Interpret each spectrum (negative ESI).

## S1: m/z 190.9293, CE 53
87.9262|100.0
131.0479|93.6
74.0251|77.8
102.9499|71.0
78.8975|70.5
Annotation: Likely inorganic or metal-containing ion. This scan alone may not settle the call. Confidence 0.78. The spectrum may be mixed. Observed at 14.0 min.

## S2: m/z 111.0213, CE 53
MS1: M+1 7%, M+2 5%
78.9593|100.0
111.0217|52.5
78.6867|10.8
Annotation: Likely inorganic or metal-containing ion. This scan alone may not settle the call. Confidence 0.78. Observed at 14.1 min.

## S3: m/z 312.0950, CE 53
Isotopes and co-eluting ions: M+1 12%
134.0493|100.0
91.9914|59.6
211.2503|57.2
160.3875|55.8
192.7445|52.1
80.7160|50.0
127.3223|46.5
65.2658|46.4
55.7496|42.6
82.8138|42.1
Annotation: [M+HCOO]- of C10H13N5O4; a weak lead is Adenosine, Nc1ncnc2c1ncn2C1OC(CO)C(O)C1O or something close to it. Some main peaks are unassigned, so the spectrum may be mixed. Observed at 14.1 min.

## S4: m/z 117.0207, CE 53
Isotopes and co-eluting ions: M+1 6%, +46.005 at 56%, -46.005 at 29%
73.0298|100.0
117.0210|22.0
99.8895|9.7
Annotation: Best ion formula, uncertain: C5HN4-. This ion alone may not settle the call. Observed at 14.1 min.

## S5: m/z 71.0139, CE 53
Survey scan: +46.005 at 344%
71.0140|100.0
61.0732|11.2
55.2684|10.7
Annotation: Best ion formula, uncertain: C3H3O2-. This scan alone may not settle the call. Observed at 14.1 min.

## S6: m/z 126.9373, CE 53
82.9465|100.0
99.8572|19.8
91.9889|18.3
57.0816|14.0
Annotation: Likely inorganic or metal-containing ion. Confidence 0.65. Observed at 14.2 min.

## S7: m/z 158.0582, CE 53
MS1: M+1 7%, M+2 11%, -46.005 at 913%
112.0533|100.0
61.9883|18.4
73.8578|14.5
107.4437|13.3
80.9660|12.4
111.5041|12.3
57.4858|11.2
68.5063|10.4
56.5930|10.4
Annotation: Best ion formula, uncertain: C3H13NO4P-. This scan alone may not settle the call. Observed at 14.2 min.

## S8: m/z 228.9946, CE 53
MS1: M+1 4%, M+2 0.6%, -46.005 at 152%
68.9959|100.0 "CF3- (loss of C3H3F3O4)"
112.9871|25.0
182.9897|6.1 "C3HF6O2- (loss of CH2O2)"
Annotation: Best ion formula, uncertain: C4H3F6O4-. Confidence 0.84. Observed at 14.2 min.

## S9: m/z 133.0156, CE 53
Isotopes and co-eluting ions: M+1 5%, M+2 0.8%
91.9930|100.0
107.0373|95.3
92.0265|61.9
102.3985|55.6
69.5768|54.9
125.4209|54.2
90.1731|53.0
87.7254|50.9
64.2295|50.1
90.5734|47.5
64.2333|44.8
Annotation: Best ion formula, uncertain: C5HN4O-. This scan alone may not settle the call. Some main peaks are unassigned, so the spectrum may be mixed. Observed at 14.2 min.

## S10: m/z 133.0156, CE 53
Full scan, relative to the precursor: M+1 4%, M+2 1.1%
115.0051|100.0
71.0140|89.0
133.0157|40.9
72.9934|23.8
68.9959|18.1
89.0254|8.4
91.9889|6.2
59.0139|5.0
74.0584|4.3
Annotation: Best ion formula, uncertain: C5HN4O-. This scan alone may not settle the call. Observed at 14.3 min.

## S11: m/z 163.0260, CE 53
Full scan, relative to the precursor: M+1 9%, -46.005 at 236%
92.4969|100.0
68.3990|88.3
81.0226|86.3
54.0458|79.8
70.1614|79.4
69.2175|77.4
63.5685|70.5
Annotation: Best ion formula, uncertain: C6H3N4O2-. This scan alone may not settle the call. Some main peaks are unassigned, so the spectrum may be mixed. Observed at 14.3 min.

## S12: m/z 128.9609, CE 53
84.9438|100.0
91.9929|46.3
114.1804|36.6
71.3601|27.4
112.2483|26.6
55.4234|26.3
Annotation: Likely inorganic or metal-containing ion. This scan alone may not settle the call. Confidence 0.78. The spectrum may be mixed. Observed at 14.3 min.

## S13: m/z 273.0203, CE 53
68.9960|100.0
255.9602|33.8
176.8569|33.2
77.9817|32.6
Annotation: Likely inorganic or metal-containing ion. Confidence 0.65. Observed at 14.3 min.

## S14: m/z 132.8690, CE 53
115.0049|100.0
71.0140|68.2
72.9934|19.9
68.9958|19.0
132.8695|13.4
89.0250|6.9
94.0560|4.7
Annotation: No formula scored well. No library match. The spectrum may be mixed. Observed at 14.3 min.

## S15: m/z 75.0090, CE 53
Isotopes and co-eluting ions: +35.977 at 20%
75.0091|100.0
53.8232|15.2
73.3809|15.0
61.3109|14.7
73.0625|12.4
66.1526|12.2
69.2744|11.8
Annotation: Best ion formula, uncertain: C2H3O3-. Possibly formed in the source. Observed at 14.4 min.

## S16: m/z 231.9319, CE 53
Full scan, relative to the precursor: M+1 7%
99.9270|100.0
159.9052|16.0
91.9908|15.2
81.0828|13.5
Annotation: Likely inorganic or metal-containing ion. Confidence 0.65. Observed at 14.4 min.

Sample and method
Sample origin: Mus musculus
Mass spectrometer: Thermo Q Exactive Orbitrap
Study design: Tests whether hypothalamic signalling changes the gut environment. Male mice received intracerebroventricular leptin or saline, and duodenal content was profiled by metabolomics four hours later.
Preparation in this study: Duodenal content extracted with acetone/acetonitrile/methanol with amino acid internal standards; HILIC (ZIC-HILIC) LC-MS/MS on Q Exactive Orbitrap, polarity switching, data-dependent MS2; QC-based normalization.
Run details: time: 4 h after injection; material: duodenum intestinal content; treatment: vehicle (saline); treatment group: Vehicle
Data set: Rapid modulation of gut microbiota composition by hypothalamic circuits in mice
